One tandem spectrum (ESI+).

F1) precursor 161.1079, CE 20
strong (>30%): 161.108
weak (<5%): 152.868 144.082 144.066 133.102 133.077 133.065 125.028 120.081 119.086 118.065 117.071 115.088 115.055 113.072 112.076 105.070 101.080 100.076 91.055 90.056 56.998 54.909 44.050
Ion C10H13N2+, likely [M+H]+ of C10H12N2; structure open.
Peaks:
- m/z 44.050 C2H6N+ loss of C8H7N
- m/z 91.055 C7H7+ loss of C3H6N2
- m/z 105.070 C8H9+ loss of C2H4N2
- m/z 115.055 C9H7+ loss of CH6N2
- m/z 117.071 C9H9+ loss of CH4N2
- m/z 118.065 C8H8N+ loss of C2H5N
- m/z 119.086 C9H11+ loss of CH2N2
- m/z 120.081 C8H10N+ loss of C2H3N
- m/z 133.077 C8H9N2+ loss of C2H4
- m/z 144.082 C10H10N+ loss of NH3
- m/z 161.108 C10H13N2+ (precursor)
Structure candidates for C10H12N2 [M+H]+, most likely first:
- tolazoline, c1ccc(CC2=NCCN2)cc1, p=41%
- 2-(2-methylphenyl)-4,5-dihydro-1H-imidazole, Cc1ccccc1C1=NCCN1, p=4%
- 2-(4-methylphenyl)-4,5-dihydro-1H-imidazole, Cc1ccc(C2=NCCN2)cc1, p=4%
- something else, p=51%

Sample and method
Mass spectrometer: Thermo Orbitrap Exploris 480
Preparation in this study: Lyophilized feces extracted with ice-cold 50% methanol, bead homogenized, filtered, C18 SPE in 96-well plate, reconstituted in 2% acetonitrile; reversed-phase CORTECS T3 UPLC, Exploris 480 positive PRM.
Sample: material: feces; clinical group: healthy control; extract: 50% methanol, C18 solid phase extraction; chromatography: Reversed phase; CORTECS UPLC T3 (50 x 2.1mm, 1.6um); sample source: Fecal sample
Dataset: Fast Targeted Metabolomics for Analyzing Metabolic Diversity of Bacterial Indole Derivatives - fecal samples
